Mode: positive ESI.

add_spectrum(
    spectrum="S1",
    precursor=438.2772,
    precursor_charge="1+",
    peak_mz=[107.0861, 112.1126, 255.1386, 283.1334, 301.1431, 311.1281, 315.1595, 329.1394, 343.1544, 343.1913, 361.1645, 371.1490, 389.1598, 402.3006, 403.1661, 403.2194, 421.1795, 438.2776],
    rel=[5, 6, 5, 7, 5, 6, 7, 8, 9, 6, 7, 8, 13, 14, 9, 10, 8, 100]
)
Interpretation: Ion formula probably C25H41ClNO3+. Elutes at 510 s.

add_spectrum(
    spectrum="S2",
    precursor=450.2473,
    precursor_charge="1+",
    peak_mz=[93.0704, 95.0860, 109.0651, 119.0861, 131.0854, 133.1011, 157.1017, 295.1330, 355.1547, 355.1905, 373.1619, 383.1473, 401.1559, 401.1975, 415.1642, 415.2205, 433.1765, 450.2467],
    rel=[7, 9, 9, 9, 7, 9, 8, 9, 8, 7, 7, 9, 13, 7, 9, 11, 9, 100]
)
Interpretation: Ion formula probably C22H37NNaO7+. This ion alone may not settle the call. Estimated probability 0.82. Elutes at 511 s.
Peak assignments: 450.2467 C22H37NNaO7+ (precursor) | 157.1017 C12H13+ | 133.1011 C10H13+ | 131.0854 C10H11+ | 119.0861 C9H11+ | 109.0651 C7H9O+ | 95.0860 C7H11+ | 93.0704 C7H9+

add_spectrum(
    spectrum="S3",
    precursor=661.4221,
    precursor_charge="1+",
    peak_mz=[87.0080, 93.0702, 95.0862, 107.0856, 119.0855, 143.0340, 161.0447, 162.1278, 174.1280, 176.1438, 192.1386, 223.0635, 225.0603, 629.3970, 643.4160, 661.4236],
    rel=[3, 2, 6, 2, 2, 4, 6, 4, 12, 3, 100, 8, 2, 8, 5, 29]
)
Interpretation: Fragments with one fitting formula: 174.1280 C12H16N+, 95.0862 C7H11+. No formula scored well. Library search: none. Elutes at 512 s.

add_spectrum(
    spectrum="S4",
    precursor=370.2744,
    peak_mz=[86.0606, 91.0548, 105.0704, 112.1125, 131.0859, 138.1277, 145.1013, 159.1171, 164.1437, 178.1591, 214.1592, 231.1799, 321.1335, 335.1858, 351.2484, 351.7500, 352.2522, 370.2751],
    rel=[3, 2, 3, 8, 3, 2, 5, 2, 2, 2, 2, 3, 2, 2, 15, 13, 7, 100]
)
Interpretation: Fragments with one fitting formula: 164.1437 C11H18N+, 159.1171 C12H15+, 145.1013 C11H13+, 131.0859 C10H11+, 112.1125 C7H14N+, 105.0704 C8H9+, 91.0548 C7H7+, 86.0606 C4H8NO+. No formula scored well. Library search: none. Elutes at 512 s.

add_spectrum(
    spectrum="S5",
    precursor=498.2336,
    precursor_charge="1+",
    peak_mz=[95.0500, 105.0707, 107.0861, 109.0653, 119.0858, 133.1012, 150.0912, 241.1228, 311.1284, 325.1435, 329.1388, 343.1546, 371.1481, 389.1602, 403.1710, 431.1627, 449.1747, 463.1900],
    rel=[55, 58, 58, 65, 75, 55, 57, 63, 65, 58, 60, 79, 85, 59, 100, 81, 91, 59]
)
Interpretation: Ion formula probably C24H36NO10+. Estimated probability 0.82. Elutes at 513 s.
Peak assignments: 389.1602 C21H25O7+ | 241.1228 C16H17O2+ | 150.0912 C9H12NO+ | 133.1012 C10H13+ | 119.0858 C9H11+ | 109.0653 C7H9O+ | 107.0861 C8H11+ | 105.0707 C8H9+ | 95.0500 C6H7O+

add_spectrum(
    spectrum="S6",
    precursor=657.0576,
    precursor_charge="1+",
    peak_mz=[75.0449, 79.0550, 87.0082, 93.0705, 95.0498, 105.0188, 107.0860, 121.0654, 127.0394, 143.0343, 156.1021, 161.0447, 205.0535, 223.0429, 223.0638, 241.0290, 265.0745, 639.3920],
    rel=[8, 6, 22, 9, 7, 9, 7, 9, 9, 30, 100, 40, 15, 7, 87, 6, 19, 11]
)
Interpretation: Fragments with one fitting formula: 156.1021 C8H14NO2+, 143.0343 C6H7O4+, 127.0394 C6H7O3+, 121.0654 C8H9O+, 107.0860 C8H11+, 105.0188 C3H5O4+, 95.0498 C6H7O+, 93.0705 C7H9+, 87.0082 C3H3O3+, 79.0550 C6H7+, 75.0449 C3H7O2+. No formula scored well. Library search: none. Elutes at 514 s.

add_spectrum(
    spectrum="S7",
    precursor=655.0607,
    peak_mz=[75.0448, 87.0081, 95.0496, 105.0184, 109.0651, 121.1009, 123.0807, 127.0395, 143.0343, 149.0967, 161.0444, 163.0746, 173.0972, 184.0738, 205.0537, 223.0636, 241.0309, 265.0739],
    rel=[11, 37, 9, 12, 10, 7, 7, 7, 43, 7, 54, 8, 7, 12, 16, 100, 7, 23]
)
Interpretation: Fragments with one fitting formula: 149.0967 C10H13O+, 143.0343 C6H7O4+, 127.0395 C6H7O3+, 123.0807 C8H11O+, 109.0651 C7H9O+, 105.0184 C3H5O4+, 95.0496 C6H7O+, 87.0081 C3H3O3+, 75.0448 C3H7O2+. No formula scored well. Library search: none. Elutes at 514 s.

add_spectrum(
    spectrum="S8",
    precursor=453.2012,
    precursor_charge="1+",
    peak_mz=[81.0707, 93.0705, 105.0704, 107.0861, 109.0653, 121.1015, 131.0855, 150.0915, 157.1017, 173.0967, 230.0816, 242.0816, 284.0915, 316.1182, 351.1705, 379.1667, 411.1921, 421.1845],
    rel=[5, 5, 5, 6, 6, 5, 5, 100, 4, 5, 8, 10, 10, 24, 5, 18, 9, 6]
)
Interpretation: Ion formula probably C25H29N2O6+. Estimated probability 0.88. Elutes at 515 s.
Peak assignments: 411.1921 C23H27N2O5+ (C2H2O lost) | 379.1667 C22H23N2O4+ (C3H6O2 lost) | 242.0816 C14H12NO3+ | 230.0816 C13H12NO3+ | 173.0967 C12H13O+ | 157.1017 C12H13+ | 150.0915 C9H12NO+ | 131.0855 C10H11+ | 121.1015 C9H13+ | 109.0653 C7H9O+ | 107.0861 C8H11+ | 105.0704 C8H9+ | 93.0705 C7H9+ | 81.0707 C6H9+

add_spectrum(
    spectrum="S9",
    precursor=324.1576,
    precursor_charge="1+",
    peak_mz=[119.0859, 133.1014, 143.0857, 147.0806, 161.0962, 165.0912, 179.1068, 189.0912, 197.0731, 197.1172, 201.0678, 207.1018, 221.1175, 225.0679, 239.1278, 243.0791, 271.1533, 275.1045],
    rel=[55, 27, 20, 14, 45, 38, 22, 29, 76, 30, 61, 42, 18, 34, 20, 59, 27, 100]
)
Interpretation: Reads as calcium adduct ion (CaC12H27N3O3Na+). Estimated probability 0.54. Elutes at 516 s.

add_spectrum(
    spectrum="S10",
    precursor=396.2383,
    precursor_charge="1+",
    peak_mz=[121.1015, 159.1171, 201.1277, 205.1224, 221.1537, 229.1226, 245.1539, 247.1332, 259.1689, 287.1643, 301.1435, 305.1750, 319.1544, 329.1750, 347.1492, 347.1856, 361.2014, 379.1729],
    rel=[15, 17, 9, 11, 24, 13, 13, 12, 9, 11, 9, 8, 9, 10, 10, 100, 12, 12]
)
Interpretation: C21H34NO6+; most likely C21H30O6 as [M+NH4]+. No structure assigned. Elutes at 516 s.

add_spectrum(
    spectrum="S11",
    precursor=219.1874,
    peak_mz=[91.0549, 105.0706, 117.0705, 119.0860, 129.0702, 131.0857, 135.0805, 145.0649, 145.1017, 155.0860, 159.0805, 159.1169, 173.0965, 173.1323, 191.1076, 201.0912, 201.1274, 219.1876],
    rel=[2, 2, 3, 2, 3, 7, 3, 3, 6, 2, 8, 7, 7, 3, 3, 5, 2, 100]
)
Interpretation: Fragments with one fitting formula: 145.1017 C11H13+, 131.0857 C10H11+, 119.0860 C9H11+, 117.0705 C9H9+, 105.0706 C8H9+, 91.0549 C7H7+. Possible markers: 91.0549 (benzyl or tropylium). No formula scored well. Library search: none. Elutes at 516 s.

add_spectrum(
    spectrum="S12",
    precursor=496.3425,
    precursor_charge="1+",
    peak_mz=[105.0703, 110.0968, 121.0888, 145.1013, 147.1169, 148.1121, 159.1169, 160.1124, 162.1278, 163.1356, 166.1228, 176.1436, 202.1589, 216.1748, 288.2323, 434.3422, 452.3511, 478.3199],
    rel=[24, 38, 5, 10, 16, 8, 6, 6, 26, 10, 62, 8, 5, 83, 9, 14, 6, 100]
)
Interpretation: Ion formula C31H46NO4+; adduct and structure open. Estimated probability 0.98. Elutes at 517 s.
Peak assignments: 216.1748 C15H22N+ | 176.1436 C12H18N+ | 166.1228 C10H16NO+ | 162.1278 C11H16N+ | 160.1124 C11H14N+ | 159.1169 C12H15+ | 148.1121 C10H14N+ | 147.1169 C11H15+ | 145.1013 C11H13+ | 110.0968 C7H12N+ | 105.0703 C8H9+

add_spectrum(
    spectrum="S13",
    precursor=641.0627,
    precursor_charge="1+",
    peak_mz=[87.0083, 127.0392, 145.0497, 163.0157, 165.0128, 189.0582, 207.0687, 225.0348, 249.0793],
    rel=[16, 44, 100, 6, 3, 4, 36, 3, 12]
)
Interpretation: Fragments with one fitting formula: 127.0392 C6H7O3+, 87.0083 C3H3O3+. No formula scored well. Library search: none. Elutes at 518 s.

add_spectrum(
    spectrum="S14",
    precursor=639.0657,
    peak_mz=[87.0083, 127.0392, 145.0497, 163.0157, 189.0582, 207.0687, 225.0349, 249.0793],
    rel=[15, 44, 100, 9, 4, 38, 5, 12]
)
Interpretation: Fragments with one fitting formula: 127.0392 C6H7O3+, 87.0083 C3H3O3+. No formula scored well. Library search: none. Elutes at 518 s.

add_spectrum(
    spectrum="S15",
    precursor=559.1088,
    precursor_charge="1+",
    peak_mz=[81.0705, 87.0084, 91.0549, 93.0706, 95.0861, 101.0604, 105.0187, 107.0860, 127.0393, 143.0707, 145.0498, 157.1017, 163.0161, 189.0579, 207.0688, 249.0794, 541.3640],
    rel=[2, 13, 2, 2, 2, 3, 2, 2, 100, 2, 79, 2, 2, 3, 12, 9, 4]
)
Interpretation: Fragments with one fitting formula: 127.0393 C6H7O3+, 87.0084 C3H3O3+. No formula scored well. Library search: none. Elutes at 518 s.

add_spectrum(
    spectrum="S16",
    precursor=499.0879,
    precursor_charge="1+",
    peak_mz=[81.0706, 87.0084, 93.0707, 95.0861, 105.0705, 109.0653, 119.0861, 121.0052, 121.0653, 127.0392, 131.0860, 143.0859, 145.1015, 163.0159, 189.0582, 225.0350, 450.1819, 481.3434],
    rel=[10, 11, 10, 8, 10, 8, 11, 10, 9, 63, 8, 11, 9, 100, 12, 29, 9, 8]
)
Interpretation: Fragments with one fitting formula: 145.1015 C11H13+, 143.0859 C11H11+, 131.0860 C10H11+, 127.0392 C6H7O3+, 121.0653 C8H9O+, 119.0861 C9H11+, 109.0653 C7H9O+, 105.0705 C8H9+, 95.0861 C7H11+, 93.0707 C7H9+, 87.0084 C3H3O3+, 81.0706 C6H9+. No formula scored well. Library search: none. Elutes at 518 s.

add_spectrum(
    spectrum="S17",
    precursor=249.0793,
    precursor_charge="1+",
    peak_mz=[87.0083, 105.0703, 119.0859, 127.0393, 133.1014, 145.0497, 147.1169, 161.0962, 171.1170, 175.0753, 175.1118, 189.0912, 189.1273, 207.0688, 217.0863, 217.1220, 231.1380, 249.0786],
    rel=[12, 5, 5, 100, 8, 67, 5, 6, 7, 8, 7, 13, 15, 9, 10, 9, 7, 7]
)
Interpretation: Ranked ion formulas (unconfirmed): C10H17O5S+ 0.55. The first would be C10H16O5S as [M+H]+. If C10H17O5S+: fragments: 207.0688 C8H15O4S+, 145.0497 C6H9O4+, 133.1014 C10H13+, 127.0393 C6H7O3+, 119.0859 C9H11+, 105.0703 C8H9+, 87.0083 C3H3O3+. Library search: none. Elutes at 519 s.

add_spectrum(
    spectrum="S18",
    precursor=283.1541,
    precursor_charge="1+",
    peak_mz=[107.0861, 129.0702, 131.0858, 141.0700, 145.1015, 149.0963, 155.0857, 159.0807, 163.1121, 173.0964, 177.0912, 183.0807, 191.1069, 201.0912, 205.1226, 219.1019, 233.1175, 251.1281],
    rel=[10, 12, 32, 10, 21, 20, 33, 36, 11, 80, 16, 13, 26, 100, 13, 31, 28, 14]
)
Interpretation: C15H23O5+; most likely C15H22O5 as [M+H]+. No structure assigned. Estimated probability 0.89. Elutes at 519 s.
Peak assignments: 251.1281 C14H19O4+ (CH4O lost) | 233.1175 C14H17O3+ (CH6O2 lost) | 219.1019 C13H15O3+ (C2H8O2 lost) | 205.1226 C13H17O2+ (C2H6O3 lost) | 201.0912 C13H13O2+ (C2H10O3 lost) | 191.1069 C12H15O2+ (C3H8O3 lost) | 183.0807 C13H11O+ | 177.0912 C11H13O2+ | 173.0964 C12H13O+ | 163.1121 C11H15O+ | 155.0857 C12H11+ | 149.0963 C10H13O+ | 145.1015 C11H13+ | 141.0700 C11H9+ | 131.0858 C10H11+ | 129.0702 C10H9+ | 107.0861 C8H11+

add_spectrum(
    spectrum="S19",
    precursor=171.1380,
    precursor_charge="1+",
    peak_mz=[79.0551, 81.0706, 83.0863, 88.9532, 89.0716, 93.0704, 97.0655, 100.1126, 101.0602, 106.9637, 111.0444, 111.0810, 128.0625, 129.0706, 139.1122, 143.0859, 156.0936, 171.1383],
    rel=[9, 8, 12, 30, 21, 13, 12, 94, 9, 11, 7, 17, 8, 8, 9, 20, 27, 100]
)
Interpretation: C10H19O2+; most likely C10H18O2 as [M+H]+. No structure assigned. Elutes at 520 s.

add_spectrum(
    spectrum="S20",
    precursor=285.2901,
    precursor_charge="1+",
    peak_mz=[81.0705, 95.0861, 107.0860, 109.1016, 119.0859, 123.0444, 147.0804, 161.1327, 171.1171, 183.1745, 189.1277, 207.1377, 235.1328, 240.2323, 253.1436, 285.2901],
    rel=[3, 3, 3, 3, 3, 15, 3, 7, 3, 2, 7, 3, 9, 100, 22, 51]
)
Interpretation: [M+H]+ of C17H36N2O; a weak lead is N-[3-(Dimethylamino)propyl]dodecanamide, CCCCCCCCCCCC(=O)NCCCN(C)C or something close to it. Likely class: Fatty Acyls. Estimated probability 0.67. Elutes at 520 s.
Chance of each structure for C17H36N2O [M+H]+: N-[3-(Dimethylamino)propyl]dodecanamide, CCCCCCCCCCCC(=O)NCCCN(C)C: 0.67 | other: 0.33
Peak assignments: 285.2901 C17H37N2O+ (precursor) | 240.2323 C15H30NO+ (C2H7N lost)

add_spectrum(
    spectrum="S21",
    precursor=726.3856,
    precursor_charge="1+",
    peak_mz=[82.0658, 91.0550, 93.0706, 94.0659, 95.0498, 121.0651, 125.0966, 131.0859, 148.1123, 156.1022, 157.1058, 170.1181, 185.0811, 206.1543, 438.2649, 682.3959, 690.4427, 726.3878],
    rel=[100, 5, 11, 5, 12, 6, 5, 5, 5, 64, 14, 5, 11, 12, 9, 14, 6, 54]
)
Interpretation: Fragments with one fitting formula: 156.1022 C8H14NO2+, 148.1123 C10H14N+, 121.0651 C8H9O+, 95.0498 C6H7O+, 93.0706 C7H9+, 91.0550 C7H7+, 82.0658 C5H8N+. Ranked ion formulas (unconfirmed): C40H56NO11+ 0.46. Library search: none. Elutes at 521 s.

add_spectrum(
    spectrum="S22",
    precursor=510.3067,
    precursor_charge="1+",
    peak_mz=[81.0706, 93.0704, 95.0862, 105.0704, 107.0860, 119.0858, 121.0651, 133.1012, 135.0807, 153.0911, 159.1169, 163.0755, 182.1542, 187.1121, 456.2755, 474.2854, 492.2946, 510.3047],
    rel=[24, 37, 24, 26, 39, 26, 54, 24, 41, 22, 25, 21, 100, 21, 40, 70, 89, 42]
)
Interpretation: C27H44NO8+; most likely C27H43NO8 as [M+H]+. No structure assigned. Estimated probability 0.71. Elutes at 521 s.
Peak assignments: 510.3047 C27H44NO8+ (precursor) | 456.2755 C27H38NO5+ (3 H2O lost) | 187.1121 C13H15O+ | 182.1542 C11H20NO+ | 163.0755 C10H11O2+ | 159.1169 C12H15+ | 153.0911 C9H13O2+ | 135.0807 C9H11O+ | 133.1012 C10H13+ | 121.0651 C8H9O+ | 119.0858 C9H11+ | 107.0860 C8H11+ | 105.0704 C8H9+ | 95.0862 C7H11+ | 93.0704 C7H9+ | 81.0706 C6H9+

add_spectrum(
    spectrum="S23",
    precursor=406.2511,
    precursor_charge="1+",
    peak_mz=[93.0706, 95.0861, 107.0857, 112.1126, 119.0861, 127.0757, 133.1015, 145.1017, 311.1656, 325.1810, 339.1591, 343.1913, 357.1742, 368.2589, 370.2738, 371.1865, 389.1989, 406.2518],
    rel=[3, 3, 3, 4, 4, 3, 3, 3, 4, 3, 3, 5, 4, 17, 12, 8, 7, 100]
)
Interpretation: Fragments with one fitting formula: 145.1017 C11H13+, 133.1015 C10H13+, 127.0757 C7H11O2+, 119.0861 C9H11+, 112.1126 C7H14N+, 107.0857 C8H11+, 95.0861 C7H11+, 93.0706 C7H9+. No formula scored well. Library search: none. Elutes at 522 s.

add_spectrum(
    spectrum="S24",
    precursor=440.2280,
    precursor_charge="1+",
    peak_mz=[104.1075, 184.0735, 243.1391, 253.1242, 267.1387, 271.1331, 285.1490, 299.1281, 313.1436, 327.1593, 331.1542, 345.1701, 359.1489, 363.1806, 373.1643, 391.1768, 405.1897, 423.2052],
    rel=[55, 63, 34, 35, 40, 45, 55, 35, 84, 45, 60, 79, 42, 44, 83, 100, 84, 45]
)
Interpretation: Fragments with one fitting formula: 104.1075 C5H14NO+. Possible markers: 104.1075 (choline). No formula scored well. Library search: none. Elutes at 522 s.

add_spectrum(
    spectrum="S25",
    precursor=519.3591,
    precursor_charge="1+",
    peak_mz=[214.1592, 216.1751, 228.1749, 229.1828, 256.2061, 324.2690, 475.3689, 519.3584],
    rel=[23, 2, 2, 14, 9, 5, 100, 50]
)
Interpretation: C33H47N2O3+; most likely C33H46N2O3 as [M+H]+. No structure assigned. Estimated probability 0.73. Elutes at 523 s.
Peak assignments: 519.3584 C33H47N2O3+ (precursor) | 475.3689 C32H47N2O+ (CO2 lost) | 324.2690 C23H34N+ | 256.2061 C18H26N+ | 229.1828 C16H23N+• | 214.1592 C15H20N+

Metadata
Source given for the study: environmental samples
Acquired on: Q Exactive
Study design: Dissolved organic matter from seawater collected during a student cruise in the California Current Ecosystem was extracted on PPL cartridges and profiled by LC-MS.
Sample: setting: California Current Ecosystem, open ocean; extract: solid-phase extraction, PPL cartridge; material: seawater dissolved organic matter
Study: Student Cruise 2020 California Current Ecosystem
Tags: DOM, Ocean, CCE
